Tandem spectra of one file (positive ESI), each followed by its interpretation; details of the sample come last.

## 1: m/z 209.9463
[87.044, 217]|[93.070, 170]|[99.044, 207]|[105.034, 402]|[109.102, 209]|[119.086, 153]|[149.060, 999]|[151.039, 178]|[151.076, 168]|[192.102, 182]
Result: No confident match or formula. Elutes at 11 s.

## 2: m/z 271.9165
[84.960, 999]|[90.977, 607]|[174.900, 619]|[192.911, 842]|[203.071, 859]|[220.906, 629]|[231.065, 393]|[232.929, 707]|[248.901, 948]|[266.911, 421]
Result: Reads as inorganic or metal-containing ion. Confidence 0.65. Elutes at 12 s.

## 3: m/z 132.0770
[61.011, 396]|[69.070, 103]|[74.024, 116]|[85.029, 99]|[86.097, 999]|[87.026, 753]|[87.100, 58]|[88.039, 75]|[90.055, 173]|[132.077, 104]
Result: Composition C4H10N3O2+; not identified further. A better scan would help confirm this. Some main peaks are unassigned, so the spectrum may be mixed. Elutes at 19 s.

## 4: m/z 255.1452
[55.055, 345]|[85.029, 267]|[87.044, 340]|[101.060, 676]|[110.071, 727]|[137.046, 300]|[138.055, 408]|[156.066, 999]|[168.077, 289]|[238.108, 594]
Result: Likely formula C11H18N4O3 ([M+H]+, ion C11H19N4O3+). Confidence 0.81. Elutes at 19 s.
Peak formulas, by exact mass: 55.055 C4H7+ | 85.029 C4H5O2+ | 87.044 C4H7O2+ | 101.060 C5H9O2+ | 110.071 C5H8N3+ | 137.046 C5H5N4O+ | 138.055 C7H8NO2+ | 156.066 C7H10NO3+ (loss of C4H9N3) | 168.077 C7H10N3O2+ (loss of C4H9NO)

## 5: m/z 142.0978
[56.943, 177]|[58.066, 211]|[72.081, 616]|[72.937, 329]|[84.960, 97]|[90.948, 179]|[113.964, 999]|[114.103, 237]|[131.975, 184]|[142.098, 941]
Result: Best ion formula, uncertain: C6H12N3O+. A better scan would help confirm this. Elutes at 22 s.

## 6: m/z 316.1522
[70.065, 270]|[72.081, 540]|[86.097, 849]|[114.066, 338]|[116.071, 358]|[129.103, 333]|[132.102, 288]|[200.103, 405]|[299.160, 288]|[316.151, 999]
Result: Small ions: 132.102 C6H14NO2+, 129.103 C6H13N2O+, 116.071 C5H10NO2+, 114.066 C4H8N3O+, 86.097 C5H12N+, 72.081 C4H10N+, 70.065 C4H8N+. Often a marker: 86.097 (leucine or isoleucine immonium), 70.065 (proline immonium); isomers are possible. Elutes at 24 s.

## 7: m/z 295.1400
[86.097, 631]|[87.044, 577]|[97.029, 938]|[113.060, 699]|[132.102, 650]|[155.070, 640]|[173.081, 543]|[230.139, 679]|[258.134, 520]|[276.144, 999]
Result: Small ions: 173.081 C8H13O4+, 132.102 C6H14NO2+, 113.060 C6H9O2+, 97.029 C5H5O2+, 87.044 C4H7O2+, 86.097 C5H12N+. Often a marker: 86.097 (leucine or isoleucine immonium); isomers are possible. Elutes at 26 s.

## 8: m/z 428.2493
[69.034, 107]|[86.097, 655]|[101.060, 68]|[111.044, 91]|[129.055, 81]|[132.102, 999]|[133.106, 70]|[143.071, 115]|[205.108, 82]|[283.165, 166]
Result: Formula candidates: C18H38NO10+ (score 0.62, explains 86%). If C18H38NO10+: assigned ions: 205.108 C9H17O5+, 143.071 C7H11O3+, 129.055 C6H9O3+, 111.044 C6H7O2+, 101.060 C5H9O2+, 69.034 C4H5O+. Elutes at 26 s.

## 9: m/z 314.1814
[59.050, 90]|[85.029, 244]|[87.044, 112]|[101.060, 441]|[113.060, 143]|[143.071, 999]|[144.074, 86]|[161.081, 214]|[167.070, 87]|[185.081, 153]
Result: Likely formula C12H24O8 ([M+NH4]+, ion C12H28NO8+). Confidence 0.81. Elutes at 26 s.
Peak formulas, by exact mass: 59.050 C3H7O+ | 85.029 C4H5O2+ | 87.044 C4H7O2+ | 101.060 C5H9O2+ | 113.060 C6H9O2+ | 143.071 C7H11O3+ | 161.081 C7H13O4+ | 167.070 C9H11O3+ | 185.081 C9H13O4+

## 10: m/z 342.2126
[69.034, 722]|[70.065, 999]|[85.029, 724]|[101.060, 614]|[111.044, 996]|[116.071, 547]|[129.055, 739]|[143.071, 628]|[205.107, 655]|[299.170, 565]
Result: Best ion formula, uncertain: C14H32NO8+. Confidence 0.60. Elutes at 27 s.
Peak formulas, by exact mass: 69.034 C4H5O+ | 85.029 C4H5O2+ | 101.060 C5H9O2+ | 111.044 C6H7O2+ | 129.055 C6H9O3+ | 143.071 C7H11O3+ | 299.170 C12H27O8+ (loss of C2H5N)

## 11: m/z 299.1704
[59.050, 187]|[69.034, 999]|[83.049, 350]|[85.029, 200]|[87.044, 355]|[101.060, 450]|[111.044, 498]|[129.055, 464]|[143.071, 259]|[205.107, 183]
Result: Best ion formula, uncertain: C12H27O8+. Confidence 0.78. Elutes at 28 s.
Peak formulas, by exact mass: 59.050 C3H7O+ | 69.034 C4H5O+ | 83.049 C5H7O+ | 85.029 C4H5O2+ | 87.044 C4H7O2+ | 101.060 C5H9O2+ | 111.044 C6H7O2+ | 129.055 C6H9O3+ | 143.071 C7H11O3+ | 205.107 C9H17O5+ (loss of C3H10O3)

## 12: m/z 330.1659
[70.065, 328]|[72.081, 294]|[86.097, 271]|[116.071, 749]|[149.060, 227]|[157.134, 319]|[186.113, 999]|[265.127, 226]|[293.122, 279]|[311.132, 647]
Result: Tentatively Val-Asp-Pro, CC(C)C(N)C(=O)NC(CC(=O)O)C(=O)N1CCCC1C(=O)O or a related isomer (C14H23N3O6, [M+H]+). Class: Carboxylic acids and derivatives. A better scan would help confirm this. Confidence 0.64. Elutes at 30 s.
Candidates for C14H23N3O6 [M+H]+, with the chance of each: Val-Asp-Pro, CC(C)C(N)C(=O)NC(CC(=O)O)C(=O)N1CCCC1C(=O)O, p=0.64 | not listed, p=0.36
Peak formulas, by exact mass: 70.065 C4H8N+ | 72.081 C4H10N+ | 86.097 C5H12N+ | 116.071 C5H10NO2+ | 149.060 C9H9O2+ | 157.134 C8H17N2O+ | 186.113 C9H16NO3+

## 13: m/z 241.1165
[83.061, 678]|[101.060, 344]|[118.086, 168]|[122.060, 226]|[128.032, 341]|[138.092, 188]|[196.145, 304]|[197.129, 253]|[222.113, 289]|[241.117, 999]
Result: Likely formula C9H18N2O4 ([M+Na]+, ion C9H18N2NaO4+). A better scan would help confirm this. Confidence 0.72. Elutes at 32 s.
Peak formulas, by exact mass: 83.061 C4H7N2+ | 101.060 C5H9O2+ | 118.086 C5H12NO2+ | 122.060 C7H8NO+ | 128.032 C3H7NNaO3+ | 138.092 C8H12NO+ | 241.117 C9H18N2NaO4+ (precursor)

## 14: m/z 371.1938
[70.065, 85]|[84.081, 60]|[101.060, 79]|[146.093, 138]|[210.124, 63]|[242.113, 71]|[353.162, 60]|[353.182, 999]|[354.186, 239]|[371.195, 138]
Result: Formula candidates: C16H27N4O6+ (score 0.29, explains 69%). Small ions: 146.093 C5H12N3O2+, 101.060 C5H9O2+, 84.081 C5H10N+, 70.065 C4H8N+. Elutes at 39 s.

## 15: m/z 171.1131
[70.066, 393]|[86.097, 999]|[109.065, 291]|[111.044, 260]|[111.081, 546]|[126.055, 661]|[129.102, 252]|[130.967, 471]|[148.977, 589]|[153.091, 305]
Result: Best ion formula, uncertain: C8H15N2O2+. Confidence 0.85. Elutes at 41 s.
Peak formulas, by exact mass: 70.066 C4H8N+ | 86.097 C5H12N+ (loss of C3H3NO2) | 109.065 C7H9O+ (loss of CH6N2O) | 111.044 C6H7O2+ (loss of C2H8N2) | 111.081 C7H11O+ (loss of CH4N2O) | 126.055 C6H8NO2+ (loss of C2H7N) | 129.102 C6H13N2O+ (loss of C2H2O)

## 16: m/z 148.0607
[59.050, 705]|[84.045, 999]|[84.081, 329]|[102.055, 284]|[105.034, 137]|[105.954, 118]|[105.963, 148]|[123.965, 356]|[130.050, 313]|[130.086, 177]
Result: Best structure, with high confidence: glutamic acid, NC(CCC(=O)O)C(=O)O (C5H9NO4, [M+H]+). A better scan would help confirm this. Confidence 0.92. Elutes at 42 s.
Candidates for C5H9NO4 [M+H]+, with the chance of each: glutamic acid, NC(CCC(=O)O)C(=O)O, p=0.92 | not listed, p=0.08
Peak formulas, by exact mass: 59.050 C3H7O+ (loss of C2H3NO3) | 84.045 C4H6NO+ (loss of CH2O2 + H2O) | 102.055 C4H8NO2+ (loss of CH2O2) | 130.050 C5H8NO3+ (loss of H2O)

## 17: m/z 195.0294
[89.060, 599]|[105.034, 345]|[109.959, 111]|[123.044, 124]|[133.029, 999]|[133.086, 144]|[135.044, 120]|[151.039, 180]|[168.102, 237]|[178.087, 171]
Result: Losses from the precursor: CO2 to 151.039. Small ions: 123.044 C7H7O2+. Elutes at 43 s.

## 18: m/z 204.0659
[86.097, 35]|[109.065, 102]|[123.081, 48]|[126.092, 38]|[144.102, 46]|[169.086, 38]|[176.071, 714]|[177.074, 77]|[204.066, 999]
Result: Best ion formula, uncertain: C11H10NO3+. Another ion of the same compound would help confirm this. Confidence 0.66. Elutes at 47 s.
Peak formulas, by exact mass: 176.071 C10H10NO2+ (loss of CO) | 204.066 C11H10NO3+ (precursor)

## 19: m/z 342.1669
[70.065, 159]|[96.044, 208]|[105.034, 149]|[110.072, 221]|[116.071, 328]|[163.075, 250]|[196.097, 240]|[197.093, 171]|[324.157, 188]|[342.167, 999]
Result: Best ion formula, uncertain: C15H24N3O6+. A better scan would help confirm this. Confidence 0.82. Elutes at 47 s.
Peak formulas, by exact mass: 70.065 C4H8N+ | 96.044 C5H6NO+ | 105.034 C7H5O+ | 110.072 C5H8N3+ | 116.071 C5H10NO2+ | 163.075 C10H11O2+ | 196.097 C10H14NO3+ | 197.093 C9H13N2O3+ | 324.157 C15H22N3O5+ (loss of H2O) | 342.167 C15H24N3O6+ (precursor)

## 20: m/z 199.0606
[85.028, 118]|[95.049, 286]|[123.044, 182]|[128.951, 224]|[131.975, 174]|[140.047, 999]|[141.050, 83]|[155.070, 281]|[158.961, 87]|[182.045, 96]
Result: Tentatively Syringic acid, COc1cc(C(=O)O)cc(OC)c1O or a related isomer (C9H10O5, [M+H]+). Confidence 0.52. Elutes at 61 s.
Candidates for C9H10O5 [M+H]+, with the chance of each: Syringic acid, COc1cc(C(=O)O)cc(OC)c1O, p=0.27 | 3-Hydroxy-4,5-dimethoxybenzoic acid, COc1cc(C(=O)O)cc(O)c1OC, p=0.12 | not listed, p=0.61
Peak formulas, by exact mass: 85.028 C4H5O2+ | 95.049 C6H7O+ | 123.044 C7H7O2+ (loss of C2H4O3) | 140.047 C7H8O3+• | 155.070 C8H11O3+ (loss of CO2)

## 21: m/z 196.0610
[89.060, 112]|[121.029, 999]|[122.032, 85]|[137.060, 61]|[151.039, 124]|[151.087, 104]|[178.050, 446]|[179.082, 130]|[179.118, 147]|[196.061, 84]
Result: Likely formula C9H9NO4 ([M+H]+, ion C9H10NO4+). Confidence 0.88. Elutes at 63 s.
Candidates for C9H9NO4 [M+H]+, with the chance of each: m-Hydroxyhippuric acid, O=C(O)CNC(=O)c1cccc(O)c1, p=0.06 | salamidacetic acid, NC(=O)c1ccccc1OCC(=O)O, p=0.04 | not listed, p=0.90
Peak formulas, by exact mass: 121.029 C7H5O2+ (loss of C2H5NO2) | 137.060 C8H9O2+ (loss of CHNO2) | 151.039 C8H7O3+ (loss of CH3NO) | 178.050 C9H8NO3+ (loss of H2O) | 196.061 C9H10NO4+ (precursor)

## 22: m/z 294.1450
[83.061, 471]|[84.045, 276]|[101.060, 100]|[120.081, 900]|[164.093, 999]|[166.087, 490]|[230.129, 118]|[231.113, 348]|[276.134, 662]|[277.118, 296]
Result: Composition C14H20N3O4+; not identified further. Confidence 1.00. Elutes at 63 s.
Peak formulas, by exact mass: 83.061 C4H7N2+ | 84.045 C4H6NO+ | 101.060 C5H9O2+ | 120.081 C8H10N+ | 166.087 C9H12NO2+ | 230.129 C13H16N3O+ (loss of CH2O2 + H2O) | 231.113 C13H15N2O2+ (loss of CH5NO2) | 276.134 C14H18N3O3+ (loss of H2O) | 277.118 C14H17N2O4+ (loss of NH3)

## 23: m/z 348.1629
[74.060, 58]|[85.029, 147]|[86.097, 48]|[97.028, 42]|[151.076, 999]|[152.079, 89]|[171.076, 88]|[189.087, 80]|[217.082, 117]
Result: Formula candidates: C19H26NO3S+ (score 0.24, explains 57%). Small ions: 171.076 C7H11N2O3+, 151.076 C9H11O2+, 85.029 C4H5O2+, 74.060 C3H8NO+. Elutes at 66 s.

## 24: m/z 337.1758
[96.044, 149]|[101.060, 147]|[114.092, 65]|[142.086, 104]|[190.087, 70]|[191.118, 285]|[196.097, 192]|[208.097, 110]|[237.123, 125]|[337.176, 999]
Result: Best ion formula, uncertain: C17H25N2O5+. Another ion of the same compound would help confirm this. Confidence 0.61. Elutes at 67 s.
Peak formulas, by exact mass: 96.044 C5H6NO+ | 101.060 C5H9O2+ | 114.092 C6H12NO+ | 142.086 C7H12NO2+ | 190.087 C11H12NO2+ | 191.118 C11H15N2O+ | 196.097 C10H14NO3+ | 208.097 C11H14NO3+ | 237.123 C12H17N2O3+ | 337.176 C17H25N2O5+ (precursor)

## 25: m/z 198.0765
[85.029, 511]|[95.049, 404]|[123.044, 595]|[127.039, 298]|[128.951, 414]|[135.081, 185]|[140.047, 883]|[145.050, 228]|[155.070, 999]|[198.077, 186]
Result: Formula candidates: C9H12NO4+ (score 0.72, explains 75%). If C9H12NO4+: fragments: 155.070 C8H11O3+, 145.050 C6H9O4+, 127.039 C6H7O3+, 123.044 C7H7O2+, 95.049 C6H7O+, 85.029 C4H5O2+. Losses from the precursor: HNCO to 155.070, C2H5NO2 to 123.044. Elutes at 70 s.

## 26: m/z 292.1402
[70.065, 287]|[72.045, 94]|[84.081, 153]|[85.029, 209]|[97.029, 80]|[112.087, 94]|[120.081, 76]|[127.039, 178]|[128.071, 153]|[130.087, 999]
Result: Likely formula C12H21NO7 ([M+H]+, ion C12H22NO7+). Confidence 0.84. Elutes at 71 s.
Peak formulas, by exact mass: 70.065 C4H8N+ | 72.045 C3H6NO+ | 84.081 C5H10N+ | 85.029 C4H5O2+ | 97.029 C5H5O2+ | 120.081 C8H10N+ | 127.039 C6H7O3+ | 128.071 C6H10NO2+ | 130.087 C6H12NO2+

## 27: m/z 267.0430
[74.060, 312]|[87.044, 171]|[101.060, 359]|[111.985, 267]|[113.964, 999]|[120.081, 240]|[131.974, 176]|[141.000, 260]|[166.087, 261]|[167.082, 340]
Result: Small ions: 120.081 C8H10N+, 101.060 C5H9O2+, 87.044 C4H7O2+. Often a marker: 120.081 (phenylalanine immonium); isomers are possible. Elutes at 74 s.

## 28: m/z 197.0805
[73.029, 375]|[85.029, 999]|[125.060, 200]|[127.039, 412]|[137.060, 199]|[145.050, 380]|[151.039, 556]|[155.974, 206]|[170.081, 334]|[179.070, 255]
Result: Losses from the precursor: H2O to 179.070, C2H6O to 151.039, C2H4O2 to 137.060. Small ions: 145.050 C6H9O4+, 137.060 C8H9O2+, 127.039 C6H7O3+, 125.060 C7H9O2+, 85.029 C4H5O2+, 73.029 C3H5O2+. Elutes at 79 s.

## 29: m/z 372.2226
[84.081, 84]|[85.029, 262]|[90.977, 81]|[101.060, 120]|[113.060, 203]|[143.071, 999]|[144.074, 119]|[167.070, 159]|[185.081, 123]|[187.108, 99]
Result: Best ion formula, uncertain: C15H34NO9+. Confidence 0.64. Elutes at 94 s.
Candidates for C15H30O9 [M+NH4]+, with the chance of each: CC(O)COCC1OC(O)C(OCC(C)O)C(OCC(C)O)C1O, p=0.14 | not listed, p=0.86
Peak formulas, by exact mass: 85.029 C4H5O2+ | 101.060 C5H9O2+ | 113.060 C6H9O2+ | 143.071 C7H11O3+ | 167.070 C9H11O3+ | 185.081 C9H13O4+

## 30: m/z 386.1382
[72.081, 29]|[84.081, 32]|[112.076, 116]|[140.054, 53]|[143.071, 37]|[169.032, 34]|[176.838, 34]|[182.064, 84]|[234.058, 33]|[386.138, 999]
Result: Best ion formula, uncertain: C16H24N3O6S+. Another ion of the same compound would help confirm this. Confidence 0.58. Elutes at 98 s.
Peak formulas, by exact mass: 72.081 C4H10N+ | 84.081 C5H10N+ | 112.076 C6H10NO+ | 140.054 C7H10NS+ | 143.071 C7H11O3+ | 169.032 C8H9O2S+ | 182.064 C9H12NOS+ | 234.058 C12H12NO2S+ | 386.138 C16H24N3O6S+ (precursor)

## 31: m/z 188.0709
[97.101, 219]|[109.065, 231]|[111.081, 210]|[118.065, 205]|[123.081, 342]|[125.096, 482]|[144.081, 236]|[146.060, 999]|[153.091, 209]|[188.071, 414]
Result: Best ion formula, uncertain: C11H10NO2+. Elutes at 105 s.

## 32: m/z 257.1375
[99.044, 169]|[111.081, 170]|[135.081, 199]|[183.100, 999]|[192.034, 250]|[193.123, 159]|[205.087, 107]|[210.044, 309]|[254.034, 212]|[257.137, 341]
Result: Losses from the precursor: C6H10O4 to 111.081. Small ions: 135.081 C9H11O+, 111.081 C7H11O+, 99.044 C5H7O2+. Elutes at 111 s.

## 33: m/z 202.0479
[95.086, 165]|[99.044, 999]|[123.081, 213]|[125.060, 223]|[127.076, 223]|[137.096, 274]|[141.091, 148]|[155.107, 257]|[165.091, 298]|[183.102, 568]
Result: Best ion formula, uncertain: C9H9NNaO3+. Another ion of the same compound would help confirm this. Some main peaks are unassigned, so the spectrum may be mixed. Elutes at 113 s.

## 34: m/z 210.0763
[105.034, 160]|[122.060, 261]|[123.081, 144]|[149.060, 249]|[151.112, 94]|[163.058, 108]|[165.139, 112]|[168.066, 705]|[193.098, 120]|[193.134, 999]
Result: Likely formula C10H11NO4 ([M+H]+, ion C10H12NO4+). Confidence 0.93. Elutes at 117 s.
Peak formulas, by exact mass: 105.034 C7H5O+ | 122.060 C7H8NO+ (loss of C3H4O3) | 123.081 C8H11O+ (loss of C2HNO3) | 149.060 C9H9O2+ (loss of CH3NO2) | 168.066 C8H10NO3+ (loss of C2H2O)

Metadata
Source: Homo sapiens
Mass spectrometer: Q Exactive
Study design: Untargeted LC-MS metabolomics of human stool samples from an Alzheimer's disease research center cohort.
Material: stool
Project: U19 Stanford ADRC Samples
Keywords: metabolomics, stool samples
